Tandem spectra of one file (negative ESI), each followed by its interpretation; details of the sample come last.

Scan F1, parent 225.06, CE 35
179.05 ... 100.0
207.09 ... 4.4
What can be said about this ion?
Best ion formula, uncertain: C7H13O8-. Eluted at 26.4 min.

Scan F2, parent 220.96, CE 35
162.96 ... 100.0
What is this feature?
Ion formula C8H5Cl2O3-; adduct and structure open. What was isolated is the M+2 isotope of that ion. Eluted at 26.4 min.

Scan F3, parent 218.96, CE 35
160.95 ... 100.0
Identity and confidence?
[M-H]- of C8H6Cl2O3; best candidate, uncertain: 2,4-Dichlorophenoxyacetic acid, O=C(O)COc1ccc(Cl)cc1Cl. Eluted at 26.4 min.

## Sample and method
Listed for the study as a whole: Jatropha curcas, blank sample
Instrument: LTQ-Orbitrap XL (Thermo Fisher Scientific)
Run details: dev stage: stage 4; organism: Jatropha curcas; tissue: fruit
Dataset: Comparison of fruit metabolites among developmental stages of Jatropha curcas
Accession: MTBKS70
